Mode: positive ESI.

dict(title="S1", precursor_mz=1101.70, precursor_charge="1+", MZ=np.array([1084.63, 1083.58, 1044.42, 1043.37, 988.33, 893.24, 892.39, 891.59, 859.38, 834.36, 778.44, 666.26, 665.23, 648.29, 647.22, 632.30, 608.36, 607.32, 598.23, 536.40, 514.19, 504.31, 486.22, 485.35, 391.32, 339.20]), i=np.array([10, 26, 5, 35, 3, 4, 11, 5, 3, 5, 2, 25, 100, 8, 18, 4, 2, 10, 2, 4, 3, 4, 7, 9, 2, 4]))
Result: Tentatively Aureobasidin A, CCC(C)C1NC(=O)C2CCCN2C(=O)C(Cc2ccccc2)N(C)C(=O)C(Cc2ccccc2)NC(=O)C(C(C)C)N(C)C(=O)C(C(C)CC)OC(=O)C(C(C)(C)O)N(C)C(=O)C(CC(C)C)NC(=O)C(C(C)C)N(C)C1=O or a related isomer (C60H92N8O11, [M+H]+). Observed at 2897 s. CE 35.
Possible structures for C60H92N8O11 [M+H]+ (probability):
- Aureobasidin A, CCC(C)C1NC(=O)C2CCCN2C(=O)C(Cc2ccccc2)N(C)C(=O)C(Cc2ccccc2)NC(=O)C(C(C)C)N(C)C(=O)C(C(C)CC)OC(=O)C(C(C)(C)O)N(C)C(=O)C(CC(C)C)NC(=O)C(C(C)C)N(C)C1=O (0.53)
- not listed (0.47)

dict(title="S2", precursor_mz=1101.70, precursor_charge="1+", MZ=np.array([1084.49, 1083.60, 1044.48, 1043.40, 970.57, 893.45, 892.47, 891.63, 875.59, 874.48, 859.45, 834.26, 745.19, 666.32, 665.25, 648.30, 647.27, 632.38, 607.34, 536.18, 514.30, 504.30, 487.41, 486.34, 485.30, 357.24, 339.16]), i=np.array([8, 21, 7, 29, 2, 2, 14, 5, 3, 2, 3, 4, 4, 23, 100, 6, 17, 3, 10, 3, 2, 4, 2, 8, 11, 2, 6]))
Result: Tentatively Aureobasidin A, CCC(C)C1NC(=O)C2CCCN2C(=O)C(Cc2ccccc2)N(C)C(=O)C(Cc2ccccc2)NC(=O)C(C(C)C)N(C)C(=O)C(C(C)CC)OC(=O)C(C(C)(C)O)N(C)C(=O)C(CC(C)C)NC(=O)C(C(C)C)N(C)C1=O or a related isomer (C60H92N8O11, [M+H]+). Observed at 2897 s. CE 35.
Possible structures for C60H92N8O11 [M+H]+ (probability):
- Aureobasidin A, CCC(C)C1NC(=O)C2CCCN2C(=O)C(Cc2ccccc2)N(C)C(=O)C(Cc2ccccc2)NC(=O)C(C(C)C)N(C)C(=O)C(C(C)CC)OC(=O)C(C(C)(C)O)N(C)C(=O)C(CC(C)C)NC(=O)C(C(C)C)N(C)C1=O (0.56)
- not listed (0.44)

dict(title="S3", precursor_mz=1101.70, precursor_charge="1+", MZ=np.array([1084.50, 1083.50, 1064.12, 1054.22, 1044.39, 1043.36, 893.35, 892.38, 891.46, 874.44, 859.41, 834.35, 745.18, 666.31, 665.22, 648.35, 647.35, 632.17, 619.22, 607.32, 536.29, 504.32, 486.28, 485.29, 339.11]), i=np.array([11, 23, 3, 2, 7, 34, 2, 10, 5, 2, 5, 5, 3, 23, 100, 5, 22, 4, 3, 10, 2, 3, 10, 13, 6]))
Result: Tentatively Aureobasidin A, CCC(C)C1NC(=O)C2CCCN2C(=O)C(Cc2ccccc2)N(C)C(=O)C(Cc2ccccc2)NC(=O)C(C(C)C)N(C)C(=O)C(C(C)CC)OC(=O)C(C(C)(C)O)N(C)C(=O)C(CC(C)C)NC(=O)C(C(C)C)N(C)C1=O or a related isomer (C60H92N8O11, [M+H]+). Observed at 2899 s. CE 35.

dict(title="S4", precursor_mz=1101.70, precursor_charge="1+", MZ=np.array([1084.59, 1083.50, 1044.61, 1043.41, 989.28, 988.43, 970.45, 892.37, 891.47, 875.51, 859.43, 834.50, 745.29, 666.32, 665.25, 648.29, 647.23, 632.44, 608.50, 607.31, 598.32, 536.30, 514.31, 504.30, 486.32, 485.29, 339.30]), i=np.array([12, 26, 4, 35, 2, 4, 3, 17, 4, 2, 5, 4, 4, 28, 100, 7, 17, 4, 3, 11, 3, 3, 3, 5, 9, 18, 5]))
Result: Tentatively Aureobasidin A, CCC(C)C1NC(=O)C2CCCN2C(=O)C(Cc2ccccc2)N(C)C(=O)C(Cc2ccccc2)NC(=O)C(C(C)C)N(C)C(=O)C(C(C)CC)OC(=O)C(C(C)(C)O)N(C)C(=O)C(CC(C)C)NC(=O)C(C(C)C)N(C)C1=O or a related isomer (C60H92N8O11, [M+H]+). Observed at 2962 s. CE 35.

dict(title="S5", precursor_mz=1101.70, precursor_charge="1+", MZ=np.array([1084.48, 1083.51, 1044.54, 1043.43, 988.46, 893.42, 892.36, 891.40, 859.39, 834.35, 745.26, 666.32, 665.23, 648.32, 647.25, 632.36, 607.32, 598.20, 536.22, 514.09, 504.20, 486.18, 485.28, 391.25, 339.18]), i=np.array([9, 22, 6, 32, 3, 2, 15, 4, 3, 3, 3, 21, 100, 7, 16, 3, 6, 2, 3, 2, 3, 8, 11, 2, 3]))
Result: Tentatively Aureobasidin A, CCC(C)C1NC(=O)C2CCCN2C(=O)C(Cc2ccccc2)N(C)C(=O)C(Cc2ccccc2)NC(=O)C(C(C)C)N(C)C(=O)C(C(C)CC)OC(=O)C(C(C)(C)O)N(C)C(=O)C(CC(C)C)NC(=O)C(C(C)C)N(C)C1=O or a related isomer (C60H92N8O11, [M+H]+). This scan alone may not settle the call. Observed at 2969 s. CE 35.
Possible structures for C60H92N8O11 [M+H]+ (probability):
- Aureobasidin A, CCC(C)C1NC(=O)C2CCCN2C(=O)C(Cc2ccccc2)N(C)C(=O)C(Cc2ccccc2)NC(=O)C(C(C)C)N(C)C(=O)C(C(C)CC)OC(=O)C(C(C)(C)O)N(C)C(=O)C(CC(C)C)NC(=O)C(C(C)C)N(C)C1=O (0.52)
- not listed (0.48)

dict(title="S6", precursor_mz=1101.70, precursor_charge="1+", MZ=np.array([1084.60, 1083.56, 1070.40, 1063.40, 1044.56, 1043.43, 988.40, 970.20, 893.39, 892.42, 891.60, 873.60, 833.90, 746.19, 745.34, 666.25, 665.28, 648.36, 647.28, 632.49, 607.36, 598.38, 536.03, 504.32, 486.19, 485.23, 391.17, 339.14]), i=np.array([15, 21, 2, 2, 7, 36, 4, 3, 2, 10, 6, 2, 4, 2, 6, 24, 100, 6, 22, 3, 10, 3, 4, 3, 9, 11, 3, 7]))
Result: Tentatively Aureobasidin A, CCC(C)C1NC(=O)C2CCCN2C(=O)C(Cc2ccccc2)N(C)C(=O)C(Cc2ccccc2)NC(=O)C(C(C)C)N(C)C(=O)C(C(C)CC)OC(=O)C(C(C)(C)O)N(C)C(=O)C(CC(C)C)NC(=O)C(C(C)C)N(C)C1=O or a related isomer (C60H92N8O11, [M+H]+). This scan alone may not settle the call. Observed at 2970 s. CE 35.
Possible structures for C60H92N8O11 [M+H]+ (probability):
- Aureobasidin A, CCC(C)C1NC(=O)C2CCCN2C(=O)C(Cc2ccccc2)N(C)C(=O)C(Cc2ccccc2)NC(=O)C(C(C)C)N(C)C(=O)C(C(C)CC)OC(=O)C(C(C)(C)O)N(C)C(=O)C(CC(C)C)NC(=O)C(C(C)C)N(C)C1=O (0.52)
- CCC(C)C1OC(=O)C(C(C)(C)O)N(C)C(=O)C(CC(C)C)NC(=O)C(C(C)C)N(C)C(=O)C(CC(C)C)NC(=O)C2CCCN2C(=O)C(Cc2ccccc2)N(C)C(=O)C(Cc2ccccc2)NC(=O)C(C(C)C)N(C)C1=O (0.07)
- CCC(C)C1NC(=O)C2CCCN2C(=O)C(Cc2ccccc2)N(C)C(=O)C(Cc2ccccc2)NC(=O)C(C(C)C)N(C)C(=O)C(C(C)CC)OC(=O)C(C(C)CO)N(C)C(=O)C(CC(C)C)NC(=O)C(C(C)C)N(C)C1=O (0.03)
- CCC(C)C1NC(=O)C2CCCN2C(=O)C(Cc2ccccc2)N(C)C(=O)C(Cc2ccccc2)NC(=O)C(C(C)C)N(C)C(=O)C(C(C)CC)OC(=O)C(C(O)CC)N(C)C(=O)C(CC(C)C)NC(=O)C(C(C)C)N(C)C1=O (0.03)
- not listed (0.35)

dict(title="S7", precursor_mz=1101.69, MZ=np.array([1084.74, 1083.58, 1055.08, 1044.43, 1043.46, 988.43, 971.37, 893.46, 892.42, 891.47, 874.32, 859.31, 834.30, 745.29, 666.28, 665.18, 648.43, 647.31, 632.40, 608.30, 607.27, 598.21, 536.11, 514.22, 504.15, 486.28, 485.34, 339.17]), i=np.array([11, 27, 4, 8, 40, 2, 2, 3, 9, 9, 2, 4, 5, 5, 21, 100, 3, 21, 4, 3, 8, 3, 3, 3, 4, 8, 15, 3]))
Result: Ion formula probably C60H93N8O11+. This scan alone may not settle the call. Observed at 2970 s. CE 35.

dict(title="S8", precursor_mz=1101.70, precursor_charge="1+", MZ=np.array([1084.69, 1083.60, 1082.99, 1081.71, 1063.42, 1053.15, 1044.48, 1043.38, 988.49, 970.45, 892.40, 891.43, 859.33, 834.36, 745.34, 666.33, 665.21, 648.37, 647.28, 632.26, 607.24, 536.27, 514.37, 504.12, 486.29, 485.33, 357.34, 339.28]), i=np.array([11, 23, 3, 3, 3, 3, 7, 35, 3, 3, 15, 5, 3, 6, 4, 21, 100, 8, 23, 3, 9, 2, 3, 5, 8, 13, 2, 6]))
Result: Tentatively Aureobasidin A, CCC(C)C1NC(=O)C2CCCN2C(=O)C(Cc2ccccc2)N(C)C(=O)C(Cc2ccccc2)NC(=O)C(C(C)C)N(C)C(=O)C(C(C)CC)OC(=O)C(C(C)(C)O)N(C)C(=O)C(CC(C)C)NC(=O)C(C(C)C)N(C)C1=O or a related isomer (C60H92N8O11, [M+H]+). This scan alone may not settle the call. Observed at 2972 s. CE 35.
Possible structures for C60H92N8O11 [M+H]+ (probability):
- Aureobasidin A, CCC(C)C1NC(=O)C2CCCN2C(=O)C(Cc2ccccc2)N(C)C(=O)C(Cc2ccccc2)NC(=O)C(C(C)C)N(C)C(=O)C(C(C)CC)OC(=O)C(C(C)(C)O)N(C)C(=O)C(CC(C)C)NC(=O)C(C(C)C)N(C)C1=O (0.52)
- not listed (0.48)

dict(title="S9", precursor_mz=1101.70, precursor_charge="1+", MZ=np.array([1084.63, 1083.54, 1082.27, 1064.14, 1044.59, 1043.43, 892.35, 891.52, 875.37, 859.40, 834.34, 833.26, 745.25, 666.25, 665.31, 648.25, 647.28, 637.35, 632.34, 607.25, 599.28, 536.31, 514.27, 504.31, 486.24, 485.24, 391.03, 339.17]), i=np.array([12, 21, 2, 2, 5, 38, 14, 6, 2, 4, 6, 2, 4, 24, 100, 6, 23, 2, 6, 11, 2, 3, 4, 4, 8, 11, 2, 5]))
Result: Tentatively Aureobasidin A, CCC(C)C1NC(=O)C2CCCN2C(=O)C(Cc2ccccc2)N(C)C(=O)C(Cc2ccccc2)NC(=O)C(C(C)C)N(C)C(=O)C(C(C)CC)OC(=O)C(C(C)(C)O)N(C)C(=O)C(CC(C)C)NC(=O)C(C(C)C)N(C)C1=O or a related isomer (C60H92N8O11, [M+H]+). Observed at 2980 s. CE 35.
Possible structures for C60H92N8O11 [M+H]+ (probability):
- Aureobasidin A, CCC(C)C1NC(=O)C2CCCN2C(=O)C(Cc2ccccc2)N(C)C(=O)C(Cc2ccccc2)NC(=O)C(C(C)C)N(C)C(=O)C(C(C)CC)OC(=O)C(C(C)(C)O)N(C)C(=O)C(CC(C)C)NC(=O)C(C(C)C)N(C)C1=O (0.56)
- CCC(C)C1OC(=O)C(C(C)(C)O)N(C)C(=O)C(CC(C)C)NC(=O)C(C(C)C)N(C)C(=O)C(CC(C)C)NC(=O)C2CCCN2C(=O)C(Cc2ccccc2)N(C)C(=O)C(Cc2ccccc2)NC(=O)C(C(C)C)N(C)C1=O (0.03)
- not listed (0.41)

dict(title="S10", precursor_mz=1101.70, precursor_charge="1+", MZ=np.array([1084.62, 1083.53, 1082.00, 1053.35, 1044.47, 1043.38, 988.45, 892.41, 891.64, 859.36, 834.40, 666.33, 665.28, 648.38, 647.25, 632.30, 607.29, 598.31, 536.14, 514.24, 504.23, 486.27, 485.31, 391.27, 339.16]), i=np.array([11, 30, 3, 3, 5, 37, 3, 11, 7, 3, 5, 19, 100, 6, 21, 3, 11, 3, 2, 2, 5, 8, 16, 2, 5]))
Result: Tentatively Aureobasidin A, CCC(C)C1NC(=O)C2CCCN2C(=O)C(Cc2ccccc2)N(C)C(=O)C(Cc2ccccc2)NC(=O)C(C(C)C)N(C)C(=O)C(C(C)CC)OC(=O)C(C(C)(C)O)N(C)C(=O)C(CC(C)C)NC(=O)C(C(C)C)N(C)C1=O or a related isomer (C60H92N8O11, [M+H]+). Observed at 2984 s. CE 35.
Possible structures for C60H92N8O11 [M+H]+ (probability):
- Aureobasidin A, CCC(C)C1NC(=O)C2CCCN2C(=O)C(Cc2ccccc2)N(C)C(=O)C(Cc2ccccc2)NC(=O)C(C(C)C)N(C)C(=O)C(C(C)CC)OC(=O)C(C(C)(C)O)N(C)C(=O)C(CC(C)C)NC(=O)C(C(C)C)N(C)C1=O (0.56)
- CCC(C)C1OC(=O)C(C(C)(C)O)N(C)C(=O)C(CC(C)C)NC(=O)C(C(C)C)N(C)C(=O)C(CC(C)C)NC(=O)C2CCCN2C(=O)C(Cc2ccccc2)N(C)C(=O)C(Cc2ccccc2)NC(=O)C(C(C)C)N(C)C1=O (0.03)
- not listed (0.41)

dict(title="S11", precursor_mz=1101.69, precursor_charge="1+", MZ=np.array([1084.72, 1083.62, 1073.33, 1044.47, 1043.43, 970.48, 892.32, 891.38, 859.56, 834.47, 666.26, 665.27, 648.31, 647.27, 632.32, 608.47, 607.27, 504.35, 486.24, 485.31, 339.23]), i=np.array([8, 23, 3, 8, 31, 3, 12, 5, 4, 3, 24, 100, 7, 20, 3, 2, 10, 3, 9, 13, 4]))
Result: Tentatively Aureobasidin A, CCC(C)C1NC(=O)C2CCCN2C(=O)C(Cc2ccccc2)N(C)C(=O)C(Cc2ccccc2)NC(=O)C(C(C)C)N(C)C(=O)C(C(C)CC)OC(=O)C(C(C)(C)O)N(C)C(=O)C(CC(C)C)NC(=O)C(C(C)C)N(C)C1=O or a related isomer (C60H92N8O11, [M+H]+). Observed at 2985 s. CE 35.
Possible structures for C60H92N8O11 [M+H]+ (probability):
- Aureobasidin A, CCC(C)C1NC(=O)C2CCCN2C(=O)C(Cc2ccccc2)N(C)C(=O)C(Cc2ccccc2)NC(=O)C(C(C)C)N(C)C(=O)C(C(C)CC)OC(=O)C(C(C)(C)O)N(C)C(=O)C(CC(C)C)NC(=O)C(C(C)C)N(C)C1=O (0.56)
- CCC(C)C1OC(=O)C(C(C)(C)O)N(C)C(=O)C(CC(C)C)NC(=O)C(C(C)C)N(C)C(=O)C(CC(C)C)NC(=O)C2CCCN2C(=O)C(Cc2ccccc2)N(C)C(=O)C(Cc2ccccc2)NC(=O)C(C(C)C)N(C)C1=O (0.09)
- CCC(C)C1NC(=O)C2CCCN2C(=O)C(Cc2ccccc2)N(C)C(=O)C(Cc2ccccc2)NC(=O)C(C(C)C)N(C)C(=O)C(C(C)CC)OC(=O)C(C(O)CC)N(C)C(=O)C(CC(C)C)NC(=O)C(C(C)C)N(C)C1=O (0.04)
- CCC(C)C1NC(=O)C2CCCN2C(=O)C(Cc2ccccc2)N(C)C(=O)C(Cc2ccccc2)NC(=O)C(C(C)C)N(C)C(=O)C(C(C)CC)OC(=O)C(C(C)CO)N(C)C(=O)C(CC(C)C)NC(=O)C(C(C)C)N(C)C1=O (0.04)
- not listed (0.27)

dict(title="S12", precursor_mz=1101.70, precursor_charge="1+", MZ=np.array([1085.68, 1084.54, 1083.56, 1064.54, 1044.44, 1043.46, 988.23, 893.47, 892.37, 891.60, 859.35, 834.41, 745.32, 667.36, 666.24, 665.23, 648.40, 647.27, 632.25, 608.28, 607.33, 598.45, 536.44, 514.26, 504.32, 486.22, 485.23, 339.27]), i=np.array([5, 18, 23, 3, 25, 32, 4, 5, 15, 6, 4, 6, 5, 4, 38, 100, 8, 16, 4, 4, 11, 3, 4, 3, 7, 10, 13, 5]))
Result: Tentatively Aureobasidin A, CCC(C)C1NC(=O)C2CCCN2C(=O)C(Cc2ccccc2)N(C)C(=O)C(Cc2ccccc2)NC(=O)C(C(C)C)N(C)C(=O)C(C(C)CC)OC(=O)C(C(C)(C)O)N(C)C(=O)C(CC(C)C)NC(=O)C(C(C)C)N(C)C1=O or a related isomer (C60H92N8O11, [M+H]+). This scan alone may not settle the call. Observed at 2986 s. CE 35.
Possible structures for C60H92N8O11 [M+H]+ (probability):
- Aureobasidin A, CCC(C)C1NC(=O)C2CCCN2C(=O)C(Cc2ccccc2)N(C)C(=O)C(Cc2ccccc2)NC(=O)C(C(C)C)N(C)C(=O)C(C(C)CC)OC(=O)C(C(C)(C)O)N(C)C(=O)C(CC(C)C)NC(=O)C(C(C)C)N(C)C1=O (0.52)
- not listed (0.48)

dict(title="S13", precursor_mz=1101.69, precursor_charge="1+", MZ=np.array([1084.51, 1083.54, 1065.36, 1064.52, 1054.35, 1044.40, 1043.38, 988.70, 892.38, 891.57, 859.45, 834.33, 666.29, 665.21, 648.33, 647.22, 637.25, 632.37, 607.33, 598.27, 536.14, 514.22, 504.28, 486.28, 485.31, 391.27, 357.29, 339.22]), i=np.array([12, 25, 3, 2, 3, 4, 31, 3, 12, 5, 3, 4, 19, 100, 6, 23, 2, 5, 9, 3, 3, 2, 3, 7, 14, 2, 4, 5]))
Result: Tentatively Aureobasidin A, CCC(C)C1NC(=O)C2CCCN2C(=O)C(Cc2ccccc2)N(C)C(=O)C(Cc2ccccc2)NC(=O)C(C(C)C)N(C)C(=O)C(C(C)CC)OC(=O)C(C(C)(C)O)N(C)C(=O)C(CC(C)C)NC(=O)C(C(C)C)N(C)C1=O or a related isomer (C60H92N8O11, [M+H]+). Observed at 2989 s. CE 35.
Possible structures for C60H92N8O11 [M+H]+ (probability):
- Aureobasidin A, CCC(C)C1NC(=O)C2CCCN2C(=O)C(Cc2ccccc2)N(C)C(=O)C(Cc2ccccc2)NC(=O)C(C(C)C)N(C)C(=O)C(C(C)CC)OC(=O)C(C(C)(C)O)N(C)C(=O)C(CC(C)C)NC(=O)C(C(C)C)N(C)C1=O (0.56)
- CCC(C)C1OC(=O)C(C(C)(C)O)N(C)C(=O)C(CC(C)C)NC(=O)C(C(C)C)N(C)C(=O)C(CC(C)C)NC(=O)C2CCCN2C(=O)C(Cc2ccccc2)N(C)C(=O)C(Cc2ccccc2)NC(=O)C(C(C)C)N(C)C1=O (0.06)
- not listed (0.38)

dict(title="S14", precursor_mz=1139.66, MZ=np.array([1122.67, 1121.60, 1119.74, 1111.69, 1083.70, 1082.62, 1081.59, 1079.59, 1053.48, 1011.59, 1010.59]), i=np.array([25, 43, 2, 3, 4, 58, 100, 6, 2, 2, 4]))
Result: Tentatively Aureobasidin A, CCC(C)C1NC(=O)C2CCCN2C(=O)C(Cc2ccccc2)N(C)C(=O)C(Cc2ccccc2)NC(=O)C(C(C)C)N(C)C(=O)C(C(C)CC)OC(=O)C(C(C)(C)O)N(C)C(=O)C(CC(C)C)NC(=O)C(C(C)C)N(C)C1=O or a related isomer (C60H92N8O11, [M+K]+). This ion alone may not settle the call. Observed at 2990 s. CE 35.

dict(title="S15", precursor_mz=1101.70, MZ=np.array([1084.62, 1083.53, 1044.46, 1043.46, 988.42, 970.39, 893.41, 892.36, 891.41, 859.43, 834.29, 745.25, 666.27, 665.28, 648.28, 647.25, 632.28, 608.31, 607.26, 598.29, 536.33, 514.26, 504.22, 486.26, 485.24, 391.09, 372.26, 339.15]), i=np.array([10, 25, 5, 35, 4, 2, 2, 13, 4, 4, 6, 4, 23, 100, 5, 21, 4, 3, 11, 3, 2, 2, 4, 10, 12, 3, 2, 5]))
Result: Tentatively Aureobasidin A, CCC(C)C1NC(=O)C2CCCN2C(=O)C(Cc2ccccc2)N(C)C(=O)C(Cc2ccccc2)NC(=O)C(C(C)C)N(C)C(=O)C(C(C)CC)OC(=O)C(C(C)(C)O)N(C)C(=O)C(CC(C)C)NC(=O)C(C(C)C)N(C)C1=O or a related isomer (C60H92N8O11, [M+H]+). This scan alone may not settle the call. Observed at 2991 s. CE 35.
Possible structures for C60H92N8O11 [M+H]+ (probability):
- Aureobasidin A, CCC(C)C1NC(=O)C2CCCN2C(=O)C(Cc2ccccc2)N(C)C(=O)C(Cc2ccccc2)NC(=O)C(C(C)C)N(C)C(=O)C(C(C)CC)OC(=O)C(C(C)(C)O)N(C)C(=O)C(CC(C)C)NC(=O)C(C(C)C)N(C)C1=O (0.52)
- CCC(C)C1OC(=O)C(C(C)(C)O)N(C)C(=O)C(CC(C)C)NC(=O)C(C(C)C)N(C)C(=O)C(CC(C)C)NC(=O)C2CCCN2C(=O)C(Cc2ccccc2)N(C)C(=O)C(Cc2ccccc2)NC(=O)C(C(C)C)N(C)C1=O (0.04)
- not listed (0.44)

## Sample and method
Listed for the study as a whole: Arabidopsis thaliana, blank sample
MS platform: LTQ-FT (Thermo Fisher Scientific)
Sample: ecotype: Col-0; organism: Arabidopsis thaliana; tissue: leaf; genotype: wild-type
Study: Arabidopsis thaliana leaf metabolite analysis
